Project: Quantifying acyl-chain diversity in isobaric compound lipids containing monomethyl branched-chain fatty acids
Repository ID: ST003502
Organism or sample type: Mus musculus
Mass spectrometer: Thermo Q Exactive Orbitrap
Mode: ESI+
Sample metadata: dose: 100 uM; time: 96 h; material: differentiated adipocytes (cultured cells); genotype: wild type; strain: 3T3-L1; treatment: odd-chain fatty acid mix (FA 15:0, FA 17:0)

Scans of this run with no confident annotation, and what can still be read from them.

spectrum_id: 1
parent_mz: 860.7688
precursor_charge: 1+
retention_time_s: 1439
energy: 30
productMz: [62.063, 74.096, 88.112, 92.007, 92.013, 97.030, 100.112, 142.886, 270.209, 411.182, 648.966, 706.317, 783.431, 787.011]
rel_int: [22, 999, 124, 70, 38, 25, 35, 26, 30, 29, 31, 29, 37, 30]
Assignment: Ion formula probably C54H102NO6+.

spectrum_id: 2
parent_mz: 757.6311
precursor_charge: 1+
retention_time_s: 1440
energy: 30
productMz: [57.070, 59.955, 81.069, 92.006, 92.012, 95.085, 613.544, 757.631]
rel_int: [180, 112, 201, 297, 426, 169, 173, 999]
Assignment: The ion is C46H86NaO6+. This ion alone may not settle the call.

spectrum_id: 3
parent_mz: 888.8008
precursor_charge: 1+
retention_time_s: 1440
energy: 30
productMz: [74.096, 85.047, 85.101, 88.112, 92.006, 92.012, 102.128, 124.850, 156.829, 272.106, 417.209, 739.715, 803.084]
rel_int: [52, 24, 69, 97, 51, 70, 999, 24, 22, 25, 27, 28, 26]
ann: [null, null, "C6H13+", null, null, null, null, null, null, null, null, null, null]
Assignment: Ion formula probably C56H106NO6+.

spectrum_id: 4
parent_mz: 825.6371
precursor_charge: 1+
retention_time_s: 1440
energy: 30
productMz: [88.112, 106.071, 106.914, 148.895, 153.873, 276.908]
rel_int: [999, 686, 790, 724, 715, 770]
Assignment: The ion is C50H90KO6+. This ion alone may not settle the call. Some main peaks are unassigned, so the spectrum may be mixed.

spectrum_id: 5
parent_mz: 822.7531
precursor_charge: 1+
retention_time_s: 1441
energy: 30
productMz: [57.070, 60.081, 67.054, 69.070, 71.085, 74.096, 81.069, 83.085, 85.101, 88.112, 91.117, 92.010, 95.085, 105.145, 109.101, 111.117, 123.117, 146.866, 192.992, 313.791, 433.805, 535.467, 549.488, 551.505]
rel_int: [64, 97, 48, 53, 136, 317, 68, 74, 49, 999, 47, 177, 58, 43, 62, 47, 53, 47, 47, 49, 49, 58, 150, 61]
ann: ["C4H9+", null, "C5H7+", "C5H9+", "C5H11+", null, "C6H9+", "C6H11+", "C6H13+", null, null, null, "C7H11+", null, "C8H13+", "C8H15+", "C9H15+", null, null, null, null, null, "C35H65O4+", null]
Assignment: Ion formula probably C51H100NO6+. Likely class: Glycerolipids.

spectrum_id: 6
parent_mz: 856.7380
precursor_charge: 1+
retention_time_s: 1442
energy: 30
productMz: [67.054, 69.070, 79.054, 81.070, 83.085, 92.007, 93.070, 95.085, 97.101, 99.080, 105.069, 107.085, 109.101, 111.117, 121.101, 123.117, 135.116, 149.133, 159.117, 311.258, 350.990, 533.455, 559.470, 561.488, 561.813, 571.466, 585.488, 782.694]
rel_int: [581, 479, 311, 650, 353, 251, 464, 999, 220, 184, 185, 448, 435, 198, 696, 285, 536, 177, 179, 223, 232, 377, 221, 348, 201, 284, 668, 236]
ann: ["C5H7+", "C5H9+", "C6H7+", "C6H9+", "C6H11+", null, "C7H9+", "C7H11+", "C7H13+", "C6H11O+", "C8H9+", "C8H11+", "C8H13+", "C8H15+", "C9H13+", "C9H15+", "C10H15+", "C11H17+", "C12H15+", "C19H35O3+", null, "C34H61O4+", "C36H63O4+", "C36H65O4+", null, null, "C38H65O4+", null]
Assignment: C54H98NO6+; most likely C54H94O6 as [M+NH4]+. No structure assigned. Likely class: Glycerolipids.

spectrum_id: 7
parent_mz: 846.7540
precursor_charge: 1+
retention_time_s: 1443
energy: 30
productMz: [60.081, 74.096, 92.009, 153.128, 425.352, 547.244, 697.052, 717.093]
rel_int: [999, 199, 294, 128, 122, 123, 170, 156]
ann: [null, null, null, "C10H17O+", null, null, null, null]
Assignment: Ion formula probably C53H100NO6+.

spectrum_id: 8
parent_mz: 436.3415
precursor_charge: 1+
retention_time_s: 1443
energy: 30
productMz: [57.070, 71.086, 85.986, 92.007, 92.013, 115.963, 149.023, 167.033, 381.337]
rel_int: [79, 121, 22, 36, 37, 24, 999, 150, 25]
ann: ["C4H9+", "C5H11+", null, null, null, null, "C8H5O3+", "C8H7O4+", null]
Assignment: C26H46NO4+; most likely C26H42O4 as [M+NH4]+. No structure assigned. Likely class: Benzene and substituted derivatives.
Ranked candidates for C26H42O4 [M+NH4]+: 11% Dinonyl phthalate, CCCCCCCCCOC(=O)c1ccccc1C(=O)OCCCCCCCCC | 5% Octyl decyl phthalate, CCCCCCCCCCOC(=O)c1ccccc1C(=O)OCCCCCCCC | 4% 1-O-heptyl 2-O-undecyl benzene-1,2-dicarboxylate, CCCCCCCCCCCOC(=O)c1ccccc1C(=O)OCCCCCCC | 3% bis(2-ethylheptyl) benzene-1,2-dicarboxylate, CCCCCC(CC)COC(=O)c1ccccc1C(=O)OCC(CC)CCCCC | 77% none of these
